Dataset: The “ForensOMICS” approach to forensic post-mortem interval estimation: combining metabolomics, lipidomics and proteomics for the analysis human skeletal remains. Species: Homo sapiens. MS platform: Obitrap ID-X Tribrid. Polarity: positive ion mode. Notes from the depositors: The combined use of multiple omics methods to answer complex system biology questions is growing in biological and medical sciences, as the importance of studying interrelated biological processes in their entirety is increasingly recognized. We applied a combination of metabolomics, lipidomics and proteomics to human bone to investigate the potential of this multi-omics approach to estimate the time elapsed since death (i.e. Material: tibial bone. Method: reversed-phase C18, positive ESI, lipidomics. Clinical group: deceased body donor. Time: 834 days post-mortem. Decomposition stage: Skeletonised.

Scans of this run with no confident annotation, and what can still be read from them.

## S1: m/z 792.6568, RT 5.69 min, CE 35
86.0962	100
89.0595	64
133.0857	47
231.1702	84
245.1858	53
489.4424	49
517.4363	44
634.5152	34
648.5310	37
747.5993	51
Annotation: Mass differences fit C2H7N to 747.5993. Fragments with one fitting formula: 89.0595 C4H9O2+, 86.0962 C5H12N+. Possible markers: 89.0595 (polyethylene glycol unit), 86.0962 (leucine or isoleucine immonium). No formula scored well. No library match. The spectrum may be mixed.

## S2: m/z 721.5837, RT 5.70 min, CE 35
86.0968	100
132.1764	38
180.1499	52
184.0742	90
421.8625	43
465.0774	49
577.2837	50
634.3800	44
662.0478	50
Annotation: Tentative composition C39H82N2O7P+. A better scan would help confirm this.

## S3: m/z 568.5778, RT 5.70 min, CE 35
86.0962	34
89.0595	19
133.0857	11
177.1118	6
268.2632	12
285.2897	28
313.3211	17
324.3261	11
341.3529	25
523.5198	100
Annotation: Mass differences fit C2H7N to 523.5198. Fragments with one fitting formula: 89.0595 C4H9O2+, 86.0962 C5H12N+. Possible markers: 89.0595 (polyethylene glycol unit), 86.0962 (leucine or isoleucine immonium). No formula scored well. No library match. The spectrum may be mixed.

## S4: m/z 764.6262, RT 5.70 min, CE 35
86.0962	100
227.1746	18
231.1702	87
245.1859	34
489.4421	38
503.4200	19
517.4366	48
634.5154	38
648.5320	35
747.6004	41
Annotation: Mass differences fit NH3 to 747.6004. Fragments with one fitting formula: 86.0962 C5H12N+. Possible markers: 86.0962 (leucine or isoleucine immonium). No formula scored well. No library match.

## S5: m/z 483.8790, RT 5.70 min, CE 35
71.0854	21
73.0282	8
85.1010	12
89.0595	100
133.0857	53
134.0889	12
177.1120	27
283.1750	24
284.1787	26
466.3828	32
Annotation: Fragments with one fitting formula: 89.0595 C4H9O2+, 85.1010 C6H13+, 71.0854 C5H11+. Possible markers: 89.0595 (polyethylene glycol unit). No formula scored well. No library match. The spectrum may be mixed.

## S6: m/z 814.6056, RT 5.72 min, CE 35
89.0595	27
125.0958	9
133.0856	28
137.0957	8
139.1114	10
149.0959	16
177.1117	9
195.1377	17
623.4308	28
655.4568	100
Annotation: Fragments with one fitting formula: 149.0959 C10H13O+, 139.1114 C9H15O+, 89.0595 C4H9O2+. Possible markers: 89.0595 (polyethylene glycol unit). No formula scored well. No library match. The spectrum may be mixed.

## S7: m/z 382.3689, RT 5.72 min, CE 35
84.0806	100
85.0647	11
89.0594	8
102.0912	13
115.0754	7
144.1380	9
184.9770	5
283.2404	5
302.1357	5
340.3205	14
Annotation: Mass differences fit C3H6 to 340.3205. Tentative composition C24H48NO2+.

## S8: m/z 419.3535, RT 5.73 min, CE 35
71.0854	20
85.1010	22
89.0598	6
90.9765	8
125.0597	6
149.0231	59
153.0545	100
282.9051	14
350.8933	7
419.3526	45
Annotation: Fragments with one fitting formula: 153.0545 C8H9O3+, 85.1010 C6H13+, 71.0854 C5H11+. No formula scored well. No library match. The spectrum may be mixed.

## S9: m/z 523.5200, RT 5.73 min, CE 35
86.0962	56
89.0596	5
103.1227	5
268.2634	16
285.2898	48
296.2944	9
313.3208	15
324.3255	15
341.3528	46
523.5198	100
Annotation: C33H67N2O2+; most likely C33H66N2O2 as [M+H]+. No structure assigned. Likely class: Fatty Acyls.
Ranked candidates for C33H66N2O2 [M+H]+: CCCCCCCCCCCCCCCC(=O)NCCCCCNC(=O)CCCCCCCCCCC (in silico), p=17%; not listed, p=83%

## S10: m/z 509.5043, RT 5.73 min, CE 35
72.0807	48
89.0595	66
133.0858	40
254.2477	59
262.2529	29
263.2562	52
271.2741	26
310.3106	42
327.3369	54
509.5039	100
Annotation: Tentative composition C32H65N2O2+. The call may need more than this one scan. The spectrum may be mixed.
Ranked candidates for C32H64N2O2 [M+H]+: N-[2-(tetradecanoylamino)ethyl]hexadecanamide, CCCCCCCCCCCCCCCC(=O)NCCNC(=O)CCCCCCCCCCCCC, p=38%; not listed, p=62%

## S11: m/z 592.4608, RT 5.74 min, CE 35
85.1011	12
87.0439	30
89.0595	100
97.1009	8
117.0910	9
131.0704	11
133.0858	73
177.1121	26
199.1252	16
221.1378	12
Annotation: Fragments with one fitting formula: 89.0595 C4H9O2+, 87.0439 C4H7O2+, 85.1011 C6H13+. Possible markers: 89.0595 (polyethylene glycol unit). No formula scored well. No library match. The spectrum may be mixed.

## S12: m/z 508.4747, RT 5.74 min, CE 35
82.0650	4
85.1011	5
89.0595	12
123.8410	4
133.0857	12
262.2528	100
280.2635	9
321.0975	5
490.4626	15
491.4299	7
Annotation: A weak lead: Cer 32:2;O2, C32H61NO3, [M+H]+. The spectrum may be mixed.

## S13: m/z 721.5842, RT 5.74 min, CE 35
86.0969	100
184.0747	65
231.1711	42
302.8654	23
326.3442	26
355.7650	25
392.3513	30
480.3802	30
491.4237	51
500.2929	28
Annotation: Probably PC O-31:1, C39H78NO7P, as [M+NH4]+.

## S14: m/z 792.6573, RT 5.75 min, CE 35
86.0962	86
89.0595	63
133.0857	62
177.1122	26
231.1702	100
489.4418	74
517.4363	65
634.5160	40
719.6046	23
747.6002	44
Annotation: Mass differences fit C2H7N to 747.6002. Fragments with one fitting formula: 89.0595 C4H9O2+, 86.0962 C5H12N+. Possible markers: 89.0595 (polyethylene glycol unit), 86.0962 (leucine or isoleucine immonium). No formula scored well. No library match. The spectrum may be mixed.

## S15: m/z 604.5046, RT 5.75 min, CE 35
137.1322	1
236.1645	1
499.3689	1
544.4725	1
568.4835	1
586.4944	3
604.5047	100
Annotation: Mass differences fit H2O to 586.4944, 2 H2O to 568.4835. Fragments with one fitting formula: 137.1322 C10H17+. No formula scored well. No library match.

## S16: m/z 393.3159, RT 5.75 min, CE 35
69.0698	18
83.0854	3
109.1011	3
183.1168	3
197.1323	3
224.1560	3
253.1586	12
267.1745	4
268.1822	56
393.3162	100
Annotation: [M+H]+ of C28H40O; best candidate, uncertain: Ergosta-4,6,8(14),22-tetraen-3-one, CC(C)C(C)C=CC(C)C1CCC2=C3C=CC4=CC(=O)CCC4(C)C3CCC21C.
Ranked candidates for C28H40O [M+H]+: Ergosta-4,6,8(14),22-tetraen-3-one, CC(C)C(C)C=CC(C)C1CCC2=C3C=CC4=CC(=O)CCC4(C)C3CCC21C, p=67%; not listed, p=33%

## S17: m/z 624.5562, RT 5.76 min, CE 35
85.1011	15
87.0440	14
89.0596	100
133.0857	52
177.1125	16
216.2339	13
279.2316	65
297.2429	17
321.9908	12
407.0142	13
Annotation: Fragments with one fitting formula: 89.0596 C4H9O2+, 87.0440 C4H7O2+, 85.1011 C6H13+. Possible markers: 89.0596 (polyethylene glycol unit). No formula scored well. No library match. The spectrum may be mixed.

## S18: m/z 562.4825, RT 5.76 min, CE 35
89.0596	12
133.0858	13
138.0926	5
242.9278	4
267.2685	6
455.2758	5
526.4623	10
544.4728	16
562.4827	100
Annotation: Mass differences fit H2O to 544.4728, 2 H2O to 526.4623. Tentative composition C35H64NO4+. The spectrum may be mixed.
Ranked candidates for C35H63NO4 [M+H]+: 35-aminobacteriohopane-31,32,33,34-tetrol, CC(CC(O)C(O)C(O)C(O)CN)C1CCC2(C)C1CCC1(C)C2CCC2C3(C)CCCC(C)(C)C3CCC21C, p=21%; CCCCCCCCCCCCCCCCC(=O)NC(CO)(CO)CCc1ccc(OCCCCCCC)cc1, p=3%; not listed, p=76%

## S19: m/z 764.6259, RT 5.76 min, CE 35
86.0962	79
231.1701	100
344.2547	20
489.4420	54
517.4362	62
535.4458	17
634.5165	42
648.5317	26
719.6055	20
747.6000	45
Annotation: Mass differences fit NH3 to 747.6000, CH3NO to 719.6055. Fragments with one fitting formula: 86.0962 C5H12N+. Possible markers: 86.0962 (leucine or isoleucine immonium). No formula scored well. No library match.

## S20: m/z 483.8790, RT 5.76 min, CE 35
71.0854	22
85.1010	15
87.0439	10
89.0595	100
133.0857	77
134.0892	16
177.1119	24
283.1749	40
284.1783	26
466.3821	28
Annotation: Fragments with one fitting formula: 89.0595 C4H9O2+, 85.1010 C6H13+, 71.0854 C5H11+. Possible markers: 89.0595 (polyethylene glycol unit). No formula scored well. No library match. The spectrum may be mixed.

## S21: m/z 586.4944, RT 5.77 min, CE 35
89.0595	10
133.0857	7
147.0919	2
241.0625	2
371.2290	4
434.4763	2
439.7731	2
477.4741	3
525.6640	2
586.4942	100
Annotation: Fragments with one fitting formula: 147.0919 C9H11N2+, 89.0595 C4H9O2+. Possible markers: 89.0595 (polyethylene glycol unit). No formula scored well. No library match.

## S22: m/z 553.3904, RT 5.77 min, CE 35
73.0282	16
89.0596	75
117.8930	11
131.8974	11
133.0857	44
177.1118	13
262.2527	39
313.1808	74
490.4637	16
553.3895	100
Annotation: Fragments with one fitting formula: 89.0596 C4H9O2+, 73.0282 C3H5O2+. Possible markers: 89.0596 (polyethylene glycol unit). No formula scored well. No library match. The spectrum may be mixed.

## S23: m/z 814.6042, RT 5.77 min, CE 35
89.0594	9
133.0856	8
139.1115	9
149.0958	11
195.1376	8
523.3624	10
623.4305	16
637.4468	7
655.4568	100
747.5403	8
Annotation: Fragments with one fitting formula: 149.0958 C10H13O+, 139.1115 C9H15O+, 89.0594 C4H9O2+. No formula scored well. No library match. The spectrum may be mixed.

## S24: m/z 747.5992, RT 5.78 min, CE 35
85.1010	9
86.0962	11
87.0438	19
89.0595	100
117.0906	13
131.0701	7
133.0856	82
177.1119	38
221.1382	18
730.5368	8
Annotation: Fragments with one fitting formula: 117.0906 C6H13O2+, 89.0595 C4H9O2+, 87.0438 C4H7O2+. Possible markers: 89.0595 (polyethylene glycol unit). No formula scored well. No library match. The spectrum may be mixed.

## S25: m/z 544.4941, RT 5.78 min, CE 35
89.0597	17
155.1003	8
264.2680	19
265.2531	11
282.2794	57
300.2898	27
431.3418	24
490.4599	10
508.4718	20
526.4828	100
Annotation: Mass differences fit H2O to 526.4828, 2 H2O to 508.4718. Fragment formulas: 526.4828 C32H64NO4+, 300.2898 C18H38NO2+, 282.2794 C18H36NO+. A weak lead: Cer 32:0;O4, C32H65NO5, [M+H]+.

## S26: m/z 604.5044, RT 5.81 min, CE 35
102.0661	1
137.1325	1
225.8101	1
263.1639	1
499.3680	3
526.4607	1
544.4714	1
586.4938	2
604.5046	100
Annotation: Mass differences fit H2O to 586.4938. Fragments with one fitting formula: 137.1325 C10H17+, 102.0661 C3H8N3O+. No formula scored well. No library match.

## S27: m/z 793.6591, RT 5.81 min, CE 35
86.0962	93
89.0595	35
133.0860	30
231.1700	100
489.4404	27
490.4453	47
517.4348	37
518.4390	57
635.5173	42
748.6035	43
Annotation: Fragments with one fitting formula: 89.0595 C4H9O2+, 86.0962 C5H12N+. Possible markers: 89.0595 (polyethylene glycol unit), 86.0962 (leucine or isoleucine immonium). No formula scored well. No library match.

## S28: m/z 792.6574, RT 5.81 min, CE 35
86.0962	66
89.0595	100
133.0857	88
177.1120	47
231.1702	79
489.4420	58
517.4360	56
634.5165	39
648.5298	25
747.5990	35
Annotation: Mass differences fit C2H7N to 747.5990. Fragments with one fitting formula: 89.0595 C4H9O2+, 86.0962 C5H12N+. Possible markers: 89.0595 (polyethylene glycol unit), 86.0962 (leucine or isoleucine immonium). No formula scored well. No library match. The spectrum may be mixed.

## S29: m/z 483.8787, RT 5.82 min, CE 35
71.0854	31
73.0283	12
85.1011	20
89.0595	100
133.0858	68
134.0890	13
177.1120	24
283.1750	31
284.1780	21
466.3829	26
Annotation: Fragments with one fitting formula: 89.0595 C4H9O2+, 85.1011 C6H13+, 71.0854 C5H11+. Possible markers: 89.0595 (polyethylene glycol unit). No formula scored well. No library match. The spectrum may be mixed.

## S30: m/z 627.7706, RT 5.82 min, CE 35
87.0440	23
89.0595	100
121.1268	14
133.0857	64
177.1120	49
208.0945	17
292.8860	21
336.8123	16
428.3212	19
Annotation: Fragments with one fitting formula: 89.0595 C4H9O2+, 87.0440 C4H7O2+. Possible markers: 89.0595 (polyethylene glycol unit). No formula scored well. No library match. The spectrum may be mixed.
